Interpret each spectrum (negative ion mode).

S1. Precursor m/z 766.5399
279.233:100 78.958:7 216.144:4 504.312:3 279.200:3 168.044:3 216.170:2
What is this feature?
Ion formula C43H77NO8P-; adduct and structure open. This scan alone may not settle the call. RT 9.4 min. Energy setting: 40.

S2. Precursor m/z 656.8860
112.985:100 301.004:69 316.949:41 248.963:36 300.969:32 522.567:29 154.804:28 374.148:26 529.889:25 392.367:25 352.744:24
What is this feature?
Likely inorganic or metal-containing ion. Confidence 0.65. RT 9.5 min. Energy setting: 40.

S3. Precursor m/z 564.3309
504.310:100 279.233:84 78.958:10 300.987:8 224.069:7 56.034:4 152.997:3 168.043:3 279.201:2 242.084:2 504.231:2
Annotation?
Ion formula C27H51NO9P-; adduct and structure open. This scan alone may not settle the call. RT 9.5 min. Energy setting: 40.

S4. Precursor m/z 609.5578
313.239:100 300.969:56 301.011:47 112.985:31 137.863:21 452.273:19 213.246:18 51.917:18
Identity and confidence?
Likely inorganic or metal-containing ion. This scan alone may not settle the call. Confidence 0.78. The spectrum may be mixed. RT 9.5 min. Energy setting: 40.

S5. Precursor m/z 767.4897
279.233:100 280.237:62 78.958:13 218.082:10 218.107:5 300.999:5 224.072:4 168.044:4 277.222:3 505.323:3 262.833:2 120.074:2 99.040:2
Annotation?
Ion formula C42H72O10P-; adduct and structure open. The spectrum may be mixed. RT 9.5 min. Energy setting: 40.

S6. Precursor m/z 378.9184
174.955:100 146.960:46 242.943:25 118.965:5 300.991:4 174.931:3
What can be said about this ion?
Likely inorganic or metal-containing ion. Confidence 0.80. RT 9.5 min. Energy setting: 40.

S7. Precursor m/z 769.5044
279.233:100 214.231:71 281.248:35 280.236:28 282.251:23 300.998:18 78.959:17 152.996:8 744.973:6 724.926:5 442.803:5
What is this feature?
Ion formula probably C42H74O10P-. This scan alone may not settle the call. RT 9.4 min. Energy setting: 40.

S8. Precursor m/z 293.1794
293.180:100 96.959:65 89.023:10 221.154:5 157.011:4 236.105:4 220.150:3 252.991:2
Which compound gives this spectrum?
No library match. Ranked ion formulas (unconfirmed): C14H29O4S- (51% of fragment height). The first would be C14H30O4S as [M-H]-. Under C14H29O4S-: main product ions: 96.959 HO4S-, 89.023 C3H5O3-. RT 9.3 min. Energy setting: 40.

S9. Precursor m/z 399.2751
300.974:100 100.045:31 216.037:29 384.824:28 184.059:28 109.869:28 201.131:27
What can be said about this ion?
Ion formula probably C22H39O6-. This scan alone may not settle the call. Some main peaks are unassigned, so the spectrum may be mixed. RT 9.5 min. Energy setting: 40.

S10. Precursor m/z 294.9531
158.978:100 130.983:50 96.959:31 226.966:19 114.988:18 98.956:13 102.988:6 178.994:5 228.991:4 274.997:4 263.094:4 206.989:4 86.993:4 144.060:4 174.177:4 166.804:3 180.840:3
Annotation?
Likely inorganic or metal-containing ion. Confidence 0.80. RT 9.3 min. Energy setting: 40.

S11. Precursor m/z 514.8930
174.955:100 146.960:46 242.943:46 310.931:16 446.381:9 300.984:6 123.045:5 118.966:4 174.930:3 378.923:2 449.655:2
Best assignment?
Likely inorganic or metal-containing ion. This scan alone may not settle the call. Confidence 0.78. RT 9.5 min. Energy setting: 40.

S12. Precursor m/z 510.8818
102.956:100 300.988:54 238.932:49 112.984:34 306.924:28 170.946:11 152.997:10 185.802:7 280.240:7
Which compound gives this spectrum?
Likely inorganic or metal-containing ion. Confidence 0.80. RT 9.5 min. Energy setting: 40.

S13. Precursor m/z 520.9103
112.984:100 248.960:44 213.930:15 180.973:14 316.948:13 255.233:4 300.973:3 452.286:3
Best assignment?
Likely inorganic or metal-containing ion. Confidence 0.80. RT 9.5 min. Energy setting: 40.

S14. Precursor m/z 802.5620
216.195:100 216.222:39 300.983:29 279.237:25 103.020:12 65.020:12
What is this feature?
A weak lead: PC 34:2, C42H80NO8P, [M+HCOO]-. RT 9.3 min. Energy setting: 40.

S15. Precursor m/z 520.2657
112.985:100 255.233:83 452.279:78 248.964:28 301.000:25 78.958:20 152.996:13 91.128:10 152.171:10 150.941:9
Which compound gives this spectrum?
Ion formula probably C22H44NNaO9P-. This ion alone may not settle the call. The spectrum may be mixed. RT 9.5 min. Energy setting: 40.

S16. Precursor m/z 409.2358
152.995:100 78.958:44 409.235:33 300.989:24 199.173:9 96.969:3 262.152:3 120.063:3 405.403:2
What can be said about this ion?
Likely the lipid LPA 16:0 (C19H39O7P, [M-H]-). Confidence 0.82. RT 9.4 min. Energy setting: 40.
Assigned peaks: 78.958 O3P-; 152.995 C3H6O5P-; 409.235 C19H38O7P- (precursor)

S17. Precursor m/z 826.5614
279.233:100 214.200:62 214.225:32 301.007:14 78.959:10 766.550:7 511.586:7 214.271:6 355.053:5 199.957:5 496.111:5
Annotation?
Ion formula C45H81NO10P-; adduct and structure open. RT 9.4 min. Energy setting: 40.

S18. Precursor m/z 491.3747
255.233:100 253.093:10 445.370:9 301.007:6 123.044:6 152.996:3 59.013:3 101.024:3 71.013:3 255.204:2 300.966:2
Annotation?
Ion formula probably C30H51O5-. The spectrum may be mixed. RT 9.4 min. Energy setting: 40.

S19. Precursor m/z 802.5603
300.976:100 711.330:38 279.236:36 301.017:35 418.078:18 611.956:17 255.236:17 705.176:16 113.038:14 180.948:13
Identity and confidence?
Ion formula C43H81NO10P-; adduct and structure open. RT 9.3 min. Energy setting: 40.

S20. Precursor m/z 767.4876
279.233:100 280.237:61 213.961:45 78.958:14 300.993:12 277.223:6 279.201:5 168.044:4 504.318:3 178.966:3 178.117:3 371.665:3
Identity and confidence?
Ion formula C42H72O10P-; adduct and structure open. The spectrum may be mixed. RT 9.4 min. Energy setting: 40.

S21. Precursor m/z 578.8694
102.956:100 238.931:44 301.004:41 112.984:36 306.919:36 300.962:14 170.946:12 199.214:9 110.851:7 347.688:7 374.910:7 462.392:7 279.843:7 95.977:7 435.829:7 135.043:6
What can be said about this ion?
Likely inorganic or metal-containing ion. Confidence 0.80. RT 9.4 min. Energy setting: 40.

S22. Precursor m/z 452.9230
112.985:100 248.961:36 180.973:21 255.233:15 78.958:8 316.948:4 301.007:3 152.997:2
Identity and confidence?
Likely inorganic or metal-containing ion. Confidence 0.80. RT 9.5 min. Energy setting: 40.

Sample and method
Sample origin: Triticum aestivum
Mass spectrometer: Thermo Q Exactive HF-X Orbitrap
Preparation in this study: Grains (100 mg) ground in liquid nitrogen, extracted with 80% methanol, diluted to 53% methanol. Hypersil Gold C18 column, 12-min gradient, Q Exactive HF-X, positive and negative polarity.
Method: negative polarity, C18
Material: grain
Strain: Zhengmai 7698
Extract: 80% methanol
This injection: chromatography: Reversed phase; Thermo Hypersil GOLD C18 (100 x 2.1mm, 1.9um)
Title: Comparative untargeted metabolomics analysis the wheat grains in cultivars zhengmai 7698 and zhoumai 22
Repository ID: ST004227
